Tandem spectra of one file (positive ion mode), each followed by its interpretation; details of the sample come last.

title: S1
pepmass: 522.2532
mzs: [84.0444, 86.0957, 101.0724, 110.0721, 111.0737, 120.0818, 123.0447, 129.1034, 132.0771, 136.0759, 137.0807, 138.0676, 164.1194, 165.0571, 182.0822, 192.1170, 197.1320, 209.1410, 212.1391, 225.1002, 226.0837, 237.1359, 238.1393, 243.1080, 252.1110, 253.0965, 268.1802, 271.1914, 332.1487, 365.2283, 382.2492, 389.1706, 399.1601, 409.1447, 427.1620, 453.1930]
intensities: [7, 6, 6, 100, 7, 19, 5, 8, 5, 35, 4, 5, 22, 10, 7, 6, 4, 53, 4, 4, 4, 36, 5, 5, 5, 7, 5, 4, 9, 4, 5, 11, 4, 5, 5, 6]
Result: Small ions: 120.0818 C8H10N+, 101.0724 C4H9N2O+. Often a marker: 120.0818 (phenylalanine immonium); isomers are possible. No confident formula. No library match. RT = 2.8 min

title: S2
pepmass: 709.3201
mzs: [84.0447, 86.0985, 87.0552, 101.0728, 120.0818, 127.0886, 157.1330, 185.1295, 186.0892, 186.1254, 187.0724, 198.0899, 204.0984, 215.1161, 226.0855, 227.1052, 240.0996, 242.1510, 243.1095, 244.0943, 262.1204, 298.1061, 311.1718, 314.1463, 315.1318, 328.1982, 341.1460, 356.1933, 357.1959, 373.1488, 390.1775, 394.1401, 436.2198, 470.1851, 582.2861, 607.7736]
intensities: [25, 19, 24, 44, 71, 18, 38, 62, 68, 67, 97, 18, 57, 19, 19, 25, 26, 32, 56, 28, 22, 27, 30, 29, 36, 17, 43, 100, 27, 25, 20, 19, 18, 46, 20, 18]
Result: Small ions: 127.0886 C6H11N2O+, 120.0818 C8H10N+, 101.0728 C4H9N2O+, 87.0552 C3H7N2O+, 84.0447 C4H6NO+. Often a marker: 120.0818 (phenylalanine immonium), 84.0447 (glutamate or glutamine fragment); isomers are possible. No confident formula. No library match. RT = 2.9 min

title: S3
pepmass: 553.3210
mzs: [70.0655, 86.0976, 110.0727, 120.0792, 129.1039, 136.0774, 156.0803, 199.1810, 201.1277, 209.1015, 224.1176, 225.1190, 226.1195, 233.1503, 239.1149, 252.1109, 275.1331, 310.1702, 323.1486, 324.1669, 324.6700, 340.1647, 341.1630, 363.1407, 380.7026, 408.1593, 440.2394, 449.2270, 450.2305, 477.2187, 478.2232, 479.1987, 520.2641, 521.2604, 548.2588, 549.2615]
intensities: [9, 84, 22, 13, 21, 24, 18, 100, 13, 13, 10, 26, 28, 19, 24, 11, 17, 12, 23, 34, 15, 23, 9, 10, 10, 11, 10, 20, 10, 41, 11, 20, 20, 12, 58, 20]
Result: Small ions: 136.0774 C8H10NO+, 129.1039 C6H13N2O+, 86.0976 C5H12N+, 70.0655 C4H8N+. Often a marker: 136.0774 (tyrosine immonium), 86.0976 (leucine or isoleucine immonium); isomers are possible. No confident formula. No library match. RT = 3.0 min

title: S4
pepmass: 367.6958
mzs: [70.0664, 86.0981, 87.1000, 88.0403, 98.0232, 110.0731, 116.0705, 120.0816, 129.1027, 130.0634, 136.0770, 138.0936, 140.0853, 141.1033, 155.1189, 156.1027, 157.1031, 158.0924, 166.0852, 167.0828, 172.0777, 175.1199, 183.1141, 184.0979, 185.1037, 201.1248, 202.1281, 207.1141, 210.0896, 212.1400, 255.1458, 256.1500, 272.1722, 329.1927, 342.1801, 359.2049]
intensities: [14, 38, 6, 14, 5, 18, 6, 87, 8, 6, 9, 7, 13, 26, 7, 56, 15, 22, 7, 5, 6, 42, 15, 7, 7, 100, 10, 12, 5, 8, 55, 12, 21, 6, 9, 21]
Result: Small ions: 120.0816 C8H10N+, 116.0705 C5H10NO2+, 88.0403 C3H6NO2+, 86.0981 C5H12N+, 70.0664 C4H8N+. Often a marker: 120.0816 (phenylalanine immonium), 86.0981 (leucine or isoleucine immonium); isomers are possible. No confident formula. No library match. RT = 3.0 min

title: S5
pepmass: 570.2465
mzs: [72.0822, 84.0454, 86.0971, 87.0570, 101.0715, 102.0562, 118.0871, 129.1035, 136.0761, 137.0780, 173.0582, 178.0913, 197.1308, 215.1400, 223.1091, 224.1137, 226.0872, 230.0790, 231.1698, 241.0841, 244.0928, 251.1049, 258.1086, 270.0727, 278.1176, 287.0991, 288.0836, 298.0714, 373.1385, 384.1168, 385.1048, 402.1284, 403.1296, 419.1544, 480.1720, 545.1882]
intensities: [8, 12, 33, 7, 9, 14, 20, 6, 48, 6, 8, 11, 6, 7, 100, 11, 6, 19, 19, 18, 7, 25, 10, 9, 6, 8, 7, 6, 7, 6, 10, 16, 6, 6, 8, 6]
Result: Small ions: 118.0871 C5H12NO2+, 102.0562 C4H8NO2+, 101.0715 C4H9N2O+, 87.0570 C3H7N2O+, 86.0971 C5H12N+, 84.0454 C4H6NO+, 72.0822 C4H10N+. No confident formula. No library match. RT = 3.0 min

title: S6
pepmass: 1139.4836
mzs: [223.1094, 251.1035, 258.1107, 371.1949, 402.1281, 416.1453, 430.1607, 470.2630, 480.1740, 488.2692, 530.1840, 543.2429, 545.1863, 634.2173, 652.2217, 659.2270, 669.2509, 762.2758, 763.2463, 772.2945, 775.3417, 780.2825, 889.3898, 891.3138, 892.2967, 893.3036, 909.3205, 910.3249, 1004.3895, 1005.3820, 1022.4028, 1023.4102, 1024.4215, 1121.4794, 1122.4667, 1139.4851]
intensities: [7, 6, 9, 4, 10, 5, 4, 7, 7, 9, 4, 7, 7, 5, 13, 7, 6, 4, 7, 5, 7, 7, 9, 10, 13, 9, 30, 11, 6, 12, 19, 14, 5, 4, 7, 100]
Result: Neutral losses: NH3 to 1122.4667, H2O to 1121.4794. No confident formula. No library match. RT = 3.0 min

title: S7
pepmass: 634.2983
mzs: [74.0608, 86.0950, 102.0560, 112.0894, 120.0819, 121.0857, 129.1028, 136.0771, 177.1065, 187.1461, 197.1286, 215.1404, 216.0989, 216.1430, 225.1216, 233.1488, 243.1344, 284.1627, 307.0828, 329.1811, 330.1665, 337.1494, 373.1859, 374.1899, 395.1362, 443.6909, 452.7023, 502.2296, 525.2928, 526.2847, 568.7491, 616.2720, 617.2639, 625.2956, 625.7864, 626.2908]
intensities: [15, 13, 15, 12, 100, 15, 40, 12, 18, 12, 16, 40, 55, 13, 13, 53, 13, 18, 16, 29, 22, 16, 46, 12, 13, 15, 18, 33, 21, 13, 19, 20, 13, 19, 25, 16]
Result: Small ions: 120.0819 C8H10N+, 102.0560 C4H8NO2+, 74.0608 C3H8NO+. Often a marker: 120.0819 (phenylalanine immonium); isomers are possible. No confident formula. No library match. RT = 3.0 min

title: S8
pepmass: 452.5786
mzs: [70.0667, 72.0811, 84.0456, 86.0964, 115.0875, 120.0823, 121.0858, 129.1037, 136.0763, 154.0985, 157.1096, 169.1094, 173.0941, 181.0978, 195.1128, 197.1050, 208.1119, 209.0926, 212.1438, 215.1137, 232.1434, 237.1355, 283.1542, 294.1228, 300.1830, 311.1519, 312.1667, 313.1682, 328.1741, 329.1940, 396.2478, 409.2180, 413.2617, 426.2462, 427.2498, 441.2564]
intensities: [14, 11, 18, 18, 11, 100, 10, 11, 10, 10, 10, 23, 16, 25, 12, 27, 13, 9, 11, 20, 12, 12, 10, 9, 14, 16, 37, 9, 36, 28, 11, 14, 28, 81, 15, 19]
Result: Small ions: 129.1037 C6H13N2O+, 120.0823 C8H10N+, 115.0875 C5H11N2O+, 86.0964 C5H12N+, 84.0456 C4H6NO+, 72.0811 C4H10N+, 70.0667 C4H8N+. Often a marker: 120.0823 (phenylalanine immonium), 86.0964 (leucine or isoleucine immonium), 84.0456 (glutamate or glutamine fragment); isomers are possible. No confident formula. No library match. RT = 3.1 min

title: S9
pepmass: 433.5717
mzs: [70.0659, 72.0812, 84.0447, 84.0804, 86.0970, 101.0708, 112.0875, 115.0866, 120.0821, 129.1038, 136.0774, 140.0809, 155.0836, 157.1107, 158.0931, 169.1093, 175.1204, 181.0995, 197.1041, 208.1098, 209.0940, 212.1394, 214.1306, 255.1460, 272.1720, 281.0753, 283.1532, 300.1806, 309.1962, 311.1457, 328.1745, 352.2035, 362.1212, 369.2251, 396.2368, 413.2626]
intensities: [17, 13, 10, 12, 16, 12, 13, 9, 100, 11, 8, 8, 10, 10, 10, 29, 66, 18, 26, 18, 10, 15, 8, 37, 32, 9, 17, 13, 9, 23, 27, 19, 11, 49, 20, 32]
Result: Small ions: 136.0774 C8H10NO+, 129.1038 C6H13N2O+, 120.0821 C8H10N+, 115.0866 C5H11N2O+, 101.0708 C4H9N2O+, 86.0970 C5H12N+, 84.0804 C5H10N+, 84.0447 C4H6NO+, 72.0812 C4H10N+, 70.0659 C4H8N+. Often a marker: 120.0821 (phenylalanine immonium), 86.0970 (leucine or isoleucine immonium), 70.0659 (proline immonium); isomers are possible. No confident formula. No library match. RT = 3.1 min

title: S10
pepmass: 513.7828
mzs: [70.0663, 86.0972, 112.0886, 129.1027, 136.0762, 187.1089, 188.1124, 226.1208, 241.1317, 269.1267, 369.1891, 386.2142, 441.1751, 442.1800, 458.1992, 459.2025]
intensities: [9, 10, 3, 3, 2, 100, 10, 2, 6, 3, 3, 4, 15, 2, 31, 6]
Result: Small ions: 86.0972 C5H12N+, 70.0663 C4H8N+. No confident formula. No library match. RT = 3.1 min

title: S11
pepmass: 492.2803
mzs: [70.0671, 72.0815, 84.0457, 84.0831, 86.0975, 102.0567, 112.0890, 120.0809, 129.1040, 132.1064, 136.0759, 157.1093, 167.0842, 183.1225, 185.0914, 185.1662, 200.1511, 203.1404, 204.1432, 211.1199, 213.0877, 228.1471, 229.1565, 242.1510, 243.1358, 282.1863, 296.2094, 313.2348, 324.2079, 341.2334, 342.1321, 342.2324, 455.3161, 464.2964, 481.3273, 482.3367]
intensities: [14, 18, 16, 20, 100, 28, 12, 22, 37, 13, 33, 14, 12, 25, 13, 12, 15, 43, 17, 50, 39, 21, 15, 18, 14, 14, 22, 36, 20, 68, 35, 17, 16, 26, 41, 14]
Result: Small ions: 129.1040 C6H13N2O+, 102.0567 C4H8NO2+, 86.0975 C5H12N+, 84.0457 C4H6NO+, 72.0815 C4H10N+. Often a marker: 86.0975 (leucine or isoleucine immonium), 84.0457 (glutamate or glutamine fragment); isomers are possible. No confident formula. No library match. RT = 3.2 min

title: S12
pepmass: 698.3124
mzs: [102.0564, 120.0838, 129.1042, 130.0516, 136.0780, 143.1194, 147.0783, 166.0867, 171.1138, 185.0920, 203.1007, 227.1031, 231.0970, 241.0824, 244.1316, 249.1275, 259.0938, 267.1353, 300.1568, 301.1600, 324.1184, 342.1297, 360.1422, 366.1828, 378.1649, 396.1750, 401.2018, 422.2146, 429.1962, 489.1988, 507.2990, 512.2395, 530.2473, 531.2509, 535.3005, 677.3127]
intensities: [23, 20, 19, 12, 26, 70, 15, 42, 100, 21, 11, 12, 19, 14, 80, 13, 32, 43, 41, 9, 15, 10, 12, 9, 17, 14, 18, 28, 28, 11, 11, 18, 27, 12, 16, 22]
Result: Small ions: 129.1042 C6H13N2O+, 102.0564 C4H8NO2+. No confident formula. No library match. RT = 3.2 min

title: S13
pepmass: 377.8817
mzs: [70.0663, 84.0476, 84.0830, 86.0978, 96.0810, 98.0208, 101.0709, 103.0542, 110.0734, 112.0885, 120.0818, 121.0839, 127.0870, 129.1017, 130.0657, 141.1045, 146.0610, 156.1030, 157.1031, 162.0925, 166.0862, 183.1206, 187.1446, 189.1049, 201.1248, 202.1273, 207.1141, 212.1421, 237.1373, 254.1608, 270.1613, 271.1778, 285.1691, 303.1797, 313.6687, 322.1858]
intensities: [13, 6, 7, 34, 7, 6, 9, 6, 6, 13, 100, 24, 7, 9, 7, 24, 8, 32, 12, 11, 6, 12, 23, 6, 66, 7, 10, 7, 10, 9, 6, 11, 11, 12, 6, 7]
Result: Small ions: 157.1031 C12H13+, 130.0657 C9H8N+, 120.0818 C8H10N+, 101.0709 C4H9N2O+, 96.0810 C6H10N+, 86.0978 C5H12N+, 70.0663 C4H8N+. Often a marker: 120.0818 (phenylalanine immonium), 86.0978 (leucine or isoleucine immonium); isomers are possible. No confident formula. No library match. RT = 3.2 min

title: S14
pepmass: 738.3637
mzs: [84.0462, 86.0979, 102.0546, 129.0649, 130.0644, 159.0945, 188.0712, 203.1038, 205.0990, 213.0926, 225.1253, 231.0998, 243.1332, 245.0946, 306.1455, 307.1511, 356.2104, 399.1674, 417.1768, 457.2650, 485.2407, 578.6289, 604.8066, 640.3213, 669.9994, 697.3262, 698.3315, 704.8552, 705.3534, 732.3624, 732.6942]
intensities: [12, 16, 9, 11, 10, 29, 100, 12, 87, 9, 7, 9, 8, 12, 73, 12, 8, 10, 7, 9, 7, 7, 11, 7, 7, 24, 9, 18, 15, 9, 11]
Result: Best ion formula, uncertain: C40H48N7O7+. RT = 3.3 min.
Peak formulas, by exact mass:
  86.0979 C5H12N+
  102.0546 C4H8NO2+
  188.0712 C11H10NO2+
  205.0990 C11H13N2O2+
  213.0926 C14H13O2+
  225.1253 C11H17N2O3+
  243.1332 C6H19N4O6+
  245.0946 C13H13N2O3+
  485.2407 C25H33N4O6+
  697.3262 C37H43N7O7+•

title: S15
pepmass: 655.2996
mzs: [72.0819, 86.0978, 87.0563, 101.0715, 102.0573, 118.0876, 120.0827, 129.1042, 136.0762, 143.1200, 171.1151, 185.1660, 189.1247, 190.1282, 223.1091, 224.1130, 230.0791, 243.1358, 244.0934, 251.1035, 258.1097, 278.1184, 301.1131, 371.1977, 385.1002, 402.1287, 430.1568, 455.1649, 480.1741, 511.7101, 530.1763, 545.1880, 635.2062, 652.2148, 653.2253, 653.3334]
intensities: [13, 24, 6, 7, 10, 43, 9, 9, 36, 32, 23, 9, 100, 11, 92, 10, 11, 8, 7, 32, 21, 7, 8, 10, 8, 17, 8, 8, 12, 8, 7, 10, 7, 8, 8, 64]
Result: Small ions: 143.1200 C7H15N2O+, 129.1042 C6H13N2O+, 120.0827 C8H10N+, 118.0876 C5H12NO2+, 101.0715 C4H9N2O+, 87.0563 C3H7N2O+, 86.0978 C5H12N+, 72.0819 C4H10N+. Often a marker: 86.0978 (leucine or isoleucine immonium); isomers are possible. No confident formula. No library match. RT = 3.3 min

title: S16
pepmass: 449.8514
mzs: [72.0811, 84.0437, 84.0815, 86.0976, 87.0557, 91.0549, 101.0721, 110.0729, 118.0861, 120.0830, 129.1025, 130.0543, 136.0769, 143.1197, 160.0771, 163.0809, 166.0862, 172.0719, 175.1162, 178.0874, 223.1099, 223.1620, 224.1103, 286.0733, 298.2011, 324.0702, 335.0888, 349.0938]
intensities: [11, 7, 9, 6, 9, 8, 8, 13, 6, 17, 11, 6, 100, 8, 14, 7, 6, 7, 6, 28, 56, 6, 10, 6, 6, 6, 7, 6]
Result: Small ions: 172.0719 C6H10N3O3+, 143.1197 C7H15N2O+, 118.0861 C5H12NO2+, 101.0721 C4H9N2O+, 91.0549 C7H7+, 87.0557 C3H7N2O+, 86.0976 C5H12N+, 84.0815 C5H10N+, 72.0811 C4H10N+. No confident formula. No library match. RT = 3.3 min

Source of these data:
Source: Homo sapiens
Instrument: maXis
Preparation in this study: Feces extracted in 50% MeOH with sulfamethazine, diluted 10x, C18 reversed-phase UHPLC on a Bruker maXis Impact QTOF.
Treatment: no buffer
Extract: 50% methanol
Clinical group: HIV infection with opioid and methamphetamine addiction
Method: C18 RP-UHPLC, Bruker maXis Impact
Material: feces
Title: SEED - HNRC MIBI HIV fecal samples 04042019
Tags: CMI, SEED, HIV, fecal, Human
Accession: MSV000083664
